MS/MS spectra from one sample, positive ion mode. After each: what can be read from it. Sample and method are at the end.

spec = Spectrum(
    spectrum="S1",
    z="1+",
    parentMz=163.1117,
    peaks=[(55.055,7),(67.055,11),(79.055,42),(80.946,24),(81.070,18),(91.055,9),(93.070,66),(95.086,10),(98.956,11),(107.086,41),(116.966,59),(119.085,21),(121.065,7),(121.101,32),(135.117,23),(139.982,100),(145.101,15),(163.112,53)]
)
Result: Composition C11H15O+; not identified further. Confidence 1.00. Eluted at 289 s.
Peak formulas, by exact mass: 55.055 C4H7+ | 67.055 C5H7+ loss of C6H8O | 79.055 C6H7+ loss of C5H8O | 81.070 C6H9+ loss of C5H6O | 91.055 C7H7+ loss of C4H8O | 93.070 C7H9+ loss of C4H6O | 95.086 C7H11+ loss of C4H4O | 107.086 C8H11+ loss of C3H4O | 119.085 C9H11+ loss of C2H4O | 121.065 C8H9O+ loss of C3H6 | 121.101 C9H13+ loss of C2H2O | 135.117 C10H15+ loss of CO | 145.101 C11H13+ loss of H2O | 163.112 precursor

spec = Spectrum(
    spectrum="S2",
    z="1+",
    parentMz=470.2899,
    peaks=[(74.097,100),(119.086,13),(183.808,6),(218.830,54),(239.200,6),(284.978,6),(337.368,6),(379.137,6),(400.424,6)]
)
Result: Best ion formula, uncertain: C28H40NO5+. Confidence 0.73. Eluted at 348 s.
Peak formulas, by exact mass: 74.097 C4H12N+ | 119.086 C9H11+ | 239.200 C15H27O2+

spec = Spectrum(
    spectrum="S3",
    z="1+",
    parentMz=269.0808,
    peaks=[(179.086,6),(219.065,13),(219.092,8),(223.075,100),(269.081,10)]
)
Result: Tentatively Isoxepac, O=C(O)Cc1ccc2c(c1)C(=O)c1ccccc1CO2 or a related isomer (C16H12O4, [M+H]+). Confidence 0.52. Eluted at 269 s.
Candidates for C16H12O4 [M+H]+, with the chance of each: Isoxepac, O=C(O)Cc1ccc2c(c1)C(=O)c1ccccc1CO2, p=0.31 | not listed, p=0.69
Peak formulas, by exact mass: 179.086 C14H11+ loss of C2H2O4 | 219.065 C12H11O4+ loss of C4H2 | 223.075 C15H11O2+ loss of CH2O2 | 269.081 precursor

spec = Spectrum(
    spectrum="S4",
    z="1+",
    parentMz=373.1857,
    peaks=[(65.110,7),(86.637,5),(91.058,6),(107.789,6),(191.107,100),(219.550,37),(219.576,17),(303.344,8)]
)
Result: Best ion formula, uncertain: C18H29O8+. A better scan would help confirm this. Confidence 0.70. Eluted at 248 s.
Peak formulas, by exact mass: 191.107 C12H15O2+

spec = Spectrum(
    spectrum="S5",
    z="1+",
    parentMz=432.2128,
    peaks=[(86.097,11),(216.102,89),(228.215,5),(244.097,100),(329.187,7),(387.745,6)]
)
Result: Best ion formula, uncertain: C22H30N3O6+. Confidence 0.65. Eluted at 241 s.
Peak formulas, by exact mass: 86.097 C5H12N+ | 216.102 C13H14NO2+ | 244.097 C14H14NO3+ | 329.187 C19H25N2O3+

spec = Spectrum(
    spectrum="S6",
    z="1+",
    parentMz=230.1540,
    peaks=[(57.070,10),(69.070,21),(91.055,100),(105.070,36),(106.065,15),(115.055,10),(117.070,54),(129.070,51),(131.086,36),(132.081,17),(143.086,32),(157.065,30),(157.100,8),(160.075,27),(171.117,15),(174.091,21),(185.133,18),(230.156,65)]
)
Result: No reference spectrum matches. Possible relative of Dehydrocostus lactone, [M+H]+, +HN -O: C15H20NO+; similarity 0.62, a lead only. Ranked ion formulas (unconfirmed): C15H20NO+ (89% of fragment height). Assuming C15H20NO+: assigned ions: 185.133 C14H17+, 174.091 C11H12NO+, 171.117 C13H15+, 160.075 C10H10NO+, 157.065 C11H9O+, 143.086 C11H11+, 132.081 C9H10N+, 131.086 C10H11+, 129.070 C10H9+, 117.070 C9H9+, 115.055 C9H7+, 106.065 C7H8N+, 105.070 C8H9+, 91.055 C7H7+, 69.070 C5H9+, 57.070 C4H9+. Losses from the precursor: CH3NO to 185.133, C4H8 to 174.091. Eluted at 300 s.

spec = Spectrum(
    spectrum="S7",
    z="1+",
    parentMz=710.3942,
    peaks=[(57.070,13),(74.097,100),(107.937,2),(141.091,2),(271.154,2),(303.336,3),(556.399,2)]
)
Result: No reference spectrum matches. Ranked ion formulas (unconfirmed): C33H60NO15+ (68% of fragment height). By mass alone: 74.097 C4H12N+. Eluted at 371 s.

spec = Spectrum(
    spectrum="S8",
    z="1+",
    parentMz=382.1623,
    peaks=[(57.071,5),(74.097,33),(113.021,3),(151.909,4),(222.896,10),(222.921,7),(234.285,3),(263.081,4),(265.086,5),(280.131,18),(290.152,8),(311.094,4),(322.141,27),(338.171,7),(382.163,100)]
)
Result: Best ion formula, uncertain: C20H25NNaO5+. Confidence 0.51. Eluted at 251 s.
Peak formulas, by exact mass: 57.071 C4H9+ | 74.097 C4H12N+ | 113.021 C3H6NaO3+ | 265.086 C17H13O3+ | 280.131 C16H19NNaO2+ | 290.152 C18H21NNaO+ loss of C2H4O4 | 322.141 C18H21NNaO3+ loss of C2H4O2 | 382.163 precursor

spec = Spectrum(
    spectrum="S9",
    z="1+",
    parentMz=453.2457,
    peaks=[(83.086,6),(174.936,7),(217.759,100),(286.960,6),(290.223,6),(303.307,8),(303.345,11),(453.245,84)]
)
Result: Composition C22H38NaO8+; not identified further. Another ion of the same compound would help confirm this. Much of the strong signal is not assigned to this ion. Eluted at 279 s.

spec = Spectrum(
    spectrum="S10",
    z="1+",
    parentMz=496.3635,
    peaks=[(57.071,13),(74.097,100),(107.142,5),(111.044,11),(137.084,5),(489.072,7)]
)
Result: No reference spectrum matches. No confident formula. By mass alone: 111.044 C6H7O2+, 74.097 C4H12N+. Eluted at 320 s.

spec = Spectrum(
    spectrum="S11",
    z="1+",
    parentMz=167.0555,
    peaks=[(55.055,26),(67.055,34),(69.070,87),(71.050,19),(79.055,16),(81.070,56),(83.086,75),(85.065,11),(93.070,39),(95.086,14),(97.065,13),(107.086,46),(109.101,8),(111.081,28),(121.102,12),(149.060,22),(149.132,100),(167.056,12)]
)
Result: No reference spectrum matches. No confident formula. By mass alone: 97.065 C6H9O+. Eluted at 246 s.

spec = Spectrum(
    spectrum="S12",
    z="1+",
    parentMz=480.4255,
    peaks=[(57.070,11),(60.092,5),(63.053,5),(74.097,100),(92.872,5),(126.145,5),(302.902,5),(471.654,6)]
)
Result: Best ion formula, uncertain: C26H58NO6+. Likely class: Organooxygen compounds. A better scan would help confirm this. Confidence 0.85. Eluted at 354 s.
Peak formulas, by exact mass: 57.070 C4H9+

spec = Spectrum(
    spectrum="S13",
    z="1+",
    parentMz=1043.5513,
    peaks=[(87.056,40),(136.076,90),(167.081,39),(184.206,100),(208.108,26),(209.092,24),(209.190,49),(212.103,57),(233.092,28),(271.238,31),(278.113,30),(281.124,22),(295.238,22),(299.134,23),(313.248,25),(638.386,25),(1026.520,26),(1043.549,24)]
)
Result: Tentatively Iturin A, CC(C)CCCCCCCCC1CC(=O)NC(CC(N)=O)C(=O)NC(Cc2ccc(O)cc2)C(=O)NC(CC(N)=O)C(=O)NC(CCC(N)=O)C(=O)N2CCCC2C(=O)NC(CC(N)=O)C(=O)NC(CO)C(=O)N1 or a related isomer (C48H74N12O14, [M+H]+). Likely class: Peptidomimetics. Confidence 0.52. Eluted at 262 s.
Peak formulas, by exact mass: 87.056 C3H7N2O+ | 136.076 C8H10NO+ | 167.081 C8H11N2O2+ | 184.206 C12H26N+ | 208.108 C10H14N3O2+ | 209.092 C10H13N2O3+ | 209.190 C14H25O+ | 212.103 C9H14N3O3+ | 233.092 C12H13N2O3+ | 271.238 C15H31N2O2+ | 278.113 C13H16N3O4+ | 281.124 C11H21O8+ | 295.238 C17H31N2O2+ | 299.134 C11H23O9+ | 313.248 C17H33N2O3+ | 1043.549 precursor

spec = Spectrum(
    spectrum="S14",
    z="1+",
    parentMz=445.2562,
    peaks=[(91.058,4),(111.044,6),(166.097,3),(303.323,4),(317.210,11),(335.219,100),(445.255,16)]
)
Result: Best ion formula, uncertain: C24H38NaO6+. Confidence 0.53. Eluted at 319 s.
Peak formulas, by exact mass: 111.044 C6H7O2+ | 317.210 C18H30NaO3+ | 335.219 C18H32NaO4+ | 445.255 precursor

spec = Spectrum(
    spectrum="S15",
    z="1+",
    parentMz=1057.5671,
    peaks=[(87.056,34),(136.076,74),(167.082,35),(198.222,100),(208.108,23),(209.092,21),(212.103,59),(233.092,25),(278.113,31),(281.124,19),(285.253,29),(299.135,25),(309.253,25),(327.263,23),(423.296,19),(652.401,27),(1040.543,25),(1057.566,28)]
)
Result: Tentatively C-15 iturin A, CCC(C)CCCCCCCCC1CC(=O)NC(CC(N)=O)C(=O)NC(Cc2ccc(O)cc2)C(=O)NC(CC(N)=O)C(=O)NC(CCC(N)=O)C(=O)N2CCCC2C(=O)NC(CC(N)=O)C(=O)NC(CO)C(=O)N1 or a related isomer (C49H76N12O14, [M+H]+). Confidence 0.52. Eluted at 271 s.
Candidates for C49H76N12O14 [M+H]+, with the chance of each: Iturin A-4, CC(C)CCCCCCCCCC1CC(O)=NC(CC(N)=O)C(O)=NC(Cc2ccc(O)cc2)C(O)=NC(CC(N)=O)C(O)=NC(CCC(N)=O)C(=O)N2CCCC2C(O)=NC(CC(N)=O)C(O)=NC(CO)C(O)=N1, p=0.16 | C-15 iturin A, CCC(C)CCCCCCCCC1CC(=O)NC(CC(N)=O)C(=O)NC(Cc2ccc(O)cc2)C(=O)NC(CC(N)=O)C(=O)NC(CCC(N)=O)C(=O)N2CCCC2C(=O)NC(CC(N)=O)C(=O)NC(CO)C(=O)N1, p=0.06 | not listed, p=0.78
Peak formulas, by exact mass: 87.056 C3H7N2O+ | 136.076 C8H10NO+ | 167.082 C8H11N2O2+ | 198.222 C13H28N+ | 208.108 C10H14N3O2+ | 209.092 C10H13N2O3+ | 212.103 C9H14N3O3+ | 233.092 C12H13N2O3+ | 278.113 C13H16N3O4+ | 309.253 C18H33N2O2+ | 1040.543 C49H74N11O14+ loss of NH3 | 1057.566 precursor

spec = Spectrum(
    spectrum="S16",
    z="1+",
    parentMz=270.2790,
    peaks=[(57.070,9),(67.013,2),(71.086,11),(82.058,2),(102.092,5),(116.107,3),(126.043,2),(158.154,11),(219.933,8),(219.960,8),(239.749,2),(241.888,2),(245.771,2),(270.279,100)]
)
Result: Ion C17H36NO+, likely [M+H]+ of C17H35NO; structure open. Confidence 0.72. Eluted at 370 s.
Peak formulas, by exact mass: 57.070 C4H9+ | 71.086 C5H11+ | 102.092 C5H12NO+ | 116.107 C6H14NO+ | 158.154 C9H20NO+ | 270.279 precursor

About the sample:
Listed for the study as a whole: Botrytis cinerea, Bacillus subtilis
MS platform: Q Exactive HF
Preparation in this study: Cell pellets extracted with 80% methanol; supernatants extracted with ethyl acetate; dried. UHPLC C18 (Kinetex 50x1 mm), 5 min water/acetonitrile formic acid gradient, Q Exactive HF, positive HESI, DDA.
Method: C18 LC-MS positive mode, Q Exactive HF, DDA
Data set: Botrytis-Bacillus - Interaction
Repository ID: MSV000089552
